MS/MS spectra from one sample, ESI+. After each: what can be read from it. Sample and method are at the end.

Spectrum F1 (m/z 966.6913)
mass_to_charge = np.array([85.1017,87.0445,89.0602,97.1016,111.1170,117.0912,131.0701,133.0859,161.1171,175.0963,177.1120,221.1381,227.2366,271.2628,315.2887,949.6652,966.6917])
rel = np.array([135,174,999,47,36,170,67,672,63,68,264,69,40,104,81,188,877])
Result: Fragments with one fitting formula: 133.0859 C6H13O3+, 117.0912 C6H13O2+, 89.0602 C4H9O2+, 87.0445 C4H7O2+, 85.1017 C6H13+. No confident formula. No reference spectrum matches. It comes off at 7.5 min.

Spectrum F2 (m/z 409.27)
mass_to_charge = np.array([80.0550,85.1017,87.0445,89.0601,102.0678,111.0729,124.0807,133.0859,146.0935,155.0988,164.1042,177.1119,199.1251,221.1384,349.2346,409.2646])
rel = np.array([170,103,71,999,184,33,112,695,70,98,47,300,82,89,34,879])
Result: Fragments with one fitting formula: 133.0859 C6H13O3+, 89.0601 C4H9O2+, 87.0445 C4H7O2+, 85.1017 C6H13+. No confident formula. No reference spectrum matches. It comes off at 7.6 min.

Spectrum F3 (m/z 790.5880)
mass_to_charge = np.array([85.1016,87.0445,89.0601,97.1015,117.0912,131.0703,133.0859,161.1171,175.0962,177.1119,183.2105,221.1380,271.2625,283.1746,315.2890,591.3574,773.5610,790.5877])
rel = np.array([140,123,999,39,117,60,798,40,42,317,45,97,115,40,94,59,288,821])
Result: Fragments with one fitting formula: 133.0859 C6H13O3+, 117.0912 C6H13O2+, 89.0601 C4H9O2+, 87.0445 C4H7O2+, 85.1016 C6H13+. No confident formula. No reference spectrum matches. It comes off at 7.6 min.

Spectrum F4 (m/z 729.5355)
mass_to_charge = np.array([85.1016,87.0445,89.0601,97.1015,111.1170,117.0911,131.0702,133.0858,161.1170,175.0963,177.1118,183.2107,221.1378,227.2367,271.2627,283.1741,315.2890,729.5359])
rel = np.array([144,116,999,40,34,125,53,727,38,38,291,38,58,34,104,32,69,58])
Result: Fragments with one fitting formula: 133.0858 C6H13O3+, 117.0911 C6H13O2+, 89.0601 C4H9O2+, 87.0445 C4H7O2+, 85.1016 C6H13+. No confident formula. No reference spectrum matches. It comes off at 7.6 min.

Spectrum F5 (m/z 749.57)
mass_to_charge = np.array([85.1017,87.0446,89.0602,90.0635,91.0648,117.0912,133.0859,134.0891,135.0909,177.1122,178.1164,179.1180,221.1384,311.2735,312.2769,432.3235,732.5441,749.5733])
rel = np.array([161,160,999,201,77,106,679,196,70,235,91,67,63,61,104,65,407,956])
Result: Fragments with one fitting formula: 133.0859 C6H13O3+, 117.0912 C6H13O2+, 89.0602 C4H9O2+, 87.0446 C4H7O2+, 85.1017 C6H13+. No confident formula. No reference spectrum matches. It comes off at 7.6 min.

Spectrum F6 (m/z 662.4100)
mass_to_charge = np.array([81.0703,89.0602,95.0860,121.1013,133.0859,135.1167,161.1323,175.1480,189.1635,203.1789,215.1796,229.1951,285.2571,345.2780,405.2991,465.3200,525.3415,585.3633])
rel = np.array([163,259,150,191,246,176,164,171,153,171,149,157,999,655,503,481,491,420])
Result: Fragments with one fitting formula: 161.1323 C12H17+, 135.1167 C10H15+, 133.0859 C6H13O3+, 121.1013 C9H13+, 89.0602 C4H9O2+. No confident formula. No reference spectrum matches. It comes off at 7.5 min.

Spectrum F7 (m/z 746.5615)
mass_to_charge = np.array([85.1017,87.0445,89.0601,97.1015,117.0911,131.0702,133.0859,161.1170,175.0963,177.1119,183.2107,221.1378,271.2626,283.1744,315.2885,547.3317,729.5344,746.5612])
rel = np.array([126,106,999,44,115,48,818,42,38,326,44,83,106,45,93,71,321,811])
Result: Fragments with one fitting formula: 133.0859 C6H13O3+, 117.0911 C6H13O2+, 89.0601 C4H9O2+, 87.0445 C4H7O2+, 85.1017 C6H13+. No confident formula. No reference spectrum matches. It comes off at 7.6 min.

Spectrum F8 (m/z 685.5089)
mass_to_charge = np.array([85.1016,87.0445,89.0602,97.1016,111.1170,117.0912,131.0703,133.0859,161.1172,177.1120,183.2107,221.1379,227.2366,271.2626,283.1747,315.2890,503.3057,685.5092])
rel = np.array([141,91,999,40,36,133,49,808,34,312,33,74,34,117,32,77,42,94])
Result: Fragments with one fitting formula: 133.0859 C6H13O3+, 117.0912 C6H13O2+, 89.0602 C4H9O2+, 87.0445 C4H7O2+, 85.1016 C6H13+. No confident formula. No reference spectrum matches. It comes off at 7.6 min.

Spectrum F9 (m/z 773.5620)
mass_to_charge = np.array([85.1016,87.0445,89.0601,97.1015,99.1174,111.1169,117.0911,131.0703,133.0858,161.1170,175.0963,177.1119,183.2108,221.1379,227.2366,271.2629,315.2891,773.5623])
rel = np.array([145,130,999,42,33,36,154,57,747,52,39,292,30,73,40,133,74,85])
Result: Fragments with one fitting formula: 133.0858 C6H13O3+, 117.0911 C6H13O2+, 89.0601 C4H9O2+, 87.0445 C4H7O2+, 85.1016 C6H13+. No confident formula. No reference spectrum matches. It comes off at 7.6 min.

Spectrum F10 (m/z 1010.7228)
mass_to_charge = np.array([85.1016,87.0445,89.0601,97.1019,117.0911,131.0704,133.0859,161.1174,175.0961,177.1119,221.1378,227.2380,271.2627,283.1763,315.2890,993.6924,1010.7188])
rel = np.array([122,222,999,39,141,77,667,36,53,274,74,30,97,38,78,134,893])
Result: Fragments with one fitting formula: 133.0859 C6H13O3+, 117.0911 C6H13O2+, 89.0601 C4H9O2+, 87.0445 C4H7O2+, 85.1016 C6H13+. No confident formula. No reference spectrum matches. It comes off at 7.5 min.

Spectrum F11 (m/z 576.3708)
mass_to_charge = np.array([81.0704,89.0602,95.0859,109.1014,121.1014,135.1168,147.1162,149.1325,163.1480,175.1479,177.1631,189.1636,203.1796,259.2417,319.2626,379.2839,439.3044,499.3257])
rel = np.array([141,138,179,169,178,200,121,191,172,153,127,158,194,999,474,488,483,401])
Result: Fragments with one fitting formula: 163.1480 C12H19+, 149.1325 C11H17+, 135.1168 C10H15+, 121.1014 C9H13+, 95.0859 C7H11+. No confident formula. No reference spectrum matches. It comes off at 7.5 min.

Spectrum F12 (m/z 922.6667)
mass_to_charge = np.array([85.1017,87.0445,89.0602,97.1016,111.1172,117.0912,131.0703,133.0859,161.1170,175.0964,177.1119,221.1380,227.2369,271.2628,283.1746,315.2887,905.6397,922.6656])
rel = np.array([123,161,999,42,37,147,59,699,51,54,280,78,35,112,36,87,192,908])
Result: Fragments with one fitting formula: 133.0859 C6H13O3+, 117.0912 C6H13O2+, 89.0602 C4H9O2+, 87.0445 C4H7O2+, 85.1017 C6H13+. No confident formula. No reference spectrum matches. It comes off at 7.5 min.

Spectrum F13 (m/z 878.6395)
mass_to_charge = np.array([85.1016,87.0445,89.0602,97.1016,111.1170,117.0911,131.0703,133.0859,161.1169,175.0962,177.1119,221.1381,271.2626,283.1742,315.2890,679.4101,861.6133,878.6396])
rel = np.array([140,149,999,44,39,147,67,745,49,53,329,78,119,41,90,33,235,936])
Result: Fragments with one fitting formula: 133.0859 C6H13O3+, 117.0911 C6H13O2+, 89.0602 C4H9O2+, 87.0445 C4H7O2+, 85.1016 C6H13+. No confident formula. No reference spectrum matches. It comes off at 7.5 min.

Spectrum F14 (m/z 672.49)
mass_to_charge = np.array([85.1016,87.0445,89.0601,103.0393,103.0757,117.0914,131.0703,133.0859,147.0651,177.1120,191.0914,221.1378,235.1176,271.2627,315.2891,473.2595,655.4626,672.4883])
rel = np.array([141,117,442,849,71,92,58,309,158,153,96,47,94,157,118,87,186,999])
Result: Fragments with one fitting formula: 133.0859 C6H13O3+, 103.0393 C4H7O3+, 89.0601 C4H9O2+, 87.0445 C4H7O2+, 85.1016 C6H13+. No confident formula. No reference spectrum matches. It comes off at 7.6 min.

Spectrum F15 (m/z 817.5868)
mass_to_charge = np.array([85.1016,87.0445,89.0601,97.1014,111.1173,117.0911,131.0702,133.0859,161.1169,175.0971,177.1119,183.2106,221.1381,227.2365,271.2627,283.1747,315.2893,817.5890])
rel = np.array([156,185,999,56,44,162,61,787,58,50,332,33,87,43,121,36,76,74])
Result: Fragments with one fitting formula: 133.0859 C6H13O3+, 117.0911 C6H13O2+, 89.0601 C4H9O2+, 87.0445 C4H7O2+, 85.1016 C6H13+. No confident formula. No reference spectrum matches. It comes off at 7.6 min.

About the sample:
Source: Homo sapiens
Instrument: Q Exactive
Material: feces
Method: Q Exactive
Dataset: AMG SeedGrant
Tags: fecal, American gut, uk gut
